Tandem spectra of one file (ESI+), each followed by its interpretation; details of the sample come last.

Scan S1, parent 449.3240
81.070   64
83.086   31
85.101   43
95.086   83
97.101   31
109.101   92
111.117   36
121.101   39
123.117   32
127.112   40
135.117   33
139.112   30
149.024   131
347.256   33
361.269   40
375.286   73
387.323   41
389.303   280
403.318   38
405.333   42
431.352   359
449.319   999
Precursor loses CO2 to 405.333, CH2O2 to 403.318, C2H4O2 to 389.303. Small ions: 139.112 C9H15O+, 135.117 C10H15+, 127.112 C8H15O+, 123.117 C9H15+, 121.101 C9H13+, 111.117 C8H15+, 109.101 C8H13+, 97.101 C7H13+, 95.086 C7H11+, 85.101 C6H13+, 83.086 C6H11+, 81.070 C6H9+. No formula scored well. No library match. RT = 11.0 min

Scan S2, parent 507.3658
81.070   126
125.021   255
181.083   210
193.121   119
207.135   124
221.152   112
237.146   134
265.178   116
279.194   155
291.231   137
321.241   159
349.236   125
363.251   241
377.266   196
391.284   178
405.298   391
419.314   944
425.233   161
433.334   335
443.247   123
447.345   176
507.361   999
Precursor loses C2H4O2 to 447.345. Small ions: 81.070 C6H9+. No formula scored well. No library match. RT = 11.0 min

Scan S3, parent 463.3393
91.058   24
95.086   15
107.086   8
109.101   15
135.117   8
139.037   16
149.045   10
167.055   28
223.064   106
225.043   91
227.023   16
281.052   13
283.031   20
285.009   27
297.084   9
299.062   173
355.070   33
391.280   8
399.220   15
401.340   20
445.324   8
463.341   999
The ion is C26H48NaO5+. Another ion of the same compound would help confirm this. RT = 10.9 min

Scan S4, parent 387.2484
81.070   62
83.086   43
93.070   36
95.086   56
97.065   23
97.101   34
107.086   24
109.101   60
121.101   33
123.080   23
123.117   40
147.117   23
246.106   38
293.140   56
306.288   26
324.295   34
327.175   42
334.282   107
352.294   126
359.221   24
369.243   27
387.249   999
Small ions: 147.117 C11H15+, 123.117 C9H15+, 123.080 C8H11O+, 121.101 C9H13+, 109.101 C8H13+, 107.086 C8H11+, 97.101 C7H13+, 97.065 C6H9O+, 95.086 C7H11+, 93.070 C7H9+, 83.086 C6H11+, 81.070 C6H9+. No formula scored well. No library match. RT = 10.8 min

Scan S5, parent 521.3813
85.076   101
95.085   75 C7H11+
109.101   118 C8H13+
181.083   101 C8H14NaO3+
207.136   71 C11H20NaO2+
249.183   92 C14H26NaO2+
279.193   72 C15H28NaO3+
291.230   107 C17H32NaO2+
307.225   123 C17H32NaO3+
335.219   78 C18H32NaO4+
349.235   94 C19H34NaO4+
363.250   171 C20H36NaO4+
377.265   199
379.243   69
391.283   94 C22H40NaO4+
405.298   139 C23H42NaO4+
419.312   234 C24H44NaO4+
433.328   590 C25H46NaO4+ (loss of C4H8O2)
447.352   175
459.379   99
461.366   195
521.380   999 C29H54NaO6+ (precursor)
Tentative composition C29H54NaO6+. RT = 11.1 min

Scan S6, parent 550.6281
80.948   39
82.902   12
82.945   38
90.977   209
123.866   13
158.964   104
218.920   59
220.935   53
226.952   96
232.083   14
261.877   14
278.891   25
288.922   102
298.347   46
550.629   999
Reads as inorganic or metal-containing ion. Estimated probability 0.80. RT = 13.1 min

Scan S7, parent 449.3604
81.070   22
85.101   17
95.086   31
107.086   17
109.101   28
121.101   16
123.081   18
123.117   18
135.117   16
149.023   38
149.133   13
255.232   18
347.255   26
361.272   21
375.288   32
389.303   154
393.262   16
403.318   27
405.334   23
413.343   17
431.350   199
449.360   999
Precursor loses H2O to 431.350, C2H6O to 403.318. Small ions: 149.133 C11H17+, 135.117 C10H15+, 123.117 C9H15+, 123.081 C8H11O+, 121.101 C9H13+, 109.101 C8H13+, 107.086 C8H11+, 95.086 C7H11+, 85.101 C6H13+, 81.070 C6H9+. Tentative formulas, best first: C26H50NaO4+ 0.49. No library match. RT = 11.1 min

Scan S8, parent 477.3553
81.070   44 C6H9+
83.086   40 C6H11+
85.076   46
87.092   32
95.086   73 C7H11+
97.101   41 C7H13+
109.101   59 C8H13+
113.059   40 C6H9O2+
121.101   43 C9H13+
123.042   35 C5H8NaO2+
123.080   40 C8H11O+
138.838   25
145.101   37 C11H13+
217.944   31
221.263   30
373.345   35 C24H46NaO+
403.322   79
417.334   310 C25H46NaO3+ (loss of C2H4O2)
459.381   124
477.354   999 C27H50NaO5+ (precursor)
Likely formula C27H50O5 ([M+Na]+, ion C27H50NaO5+). Another ion of the same compound would help confirm this. Estimated probability 0.81. RT = 11.3 min

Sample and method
Source given for the study: environmental samples
Acquired on: Q Exactive
Study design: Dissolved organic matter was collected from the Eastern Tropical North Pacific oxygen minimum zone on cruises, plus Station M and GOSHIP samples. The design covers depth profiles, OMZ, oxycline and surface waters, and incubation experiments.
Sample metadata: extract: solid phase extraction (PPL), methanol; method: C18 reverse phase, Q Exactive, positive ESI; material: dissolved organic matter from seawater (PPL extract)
Project: Lab ETNP 2017 and 2018
Tags: DOM, marine metabolomes
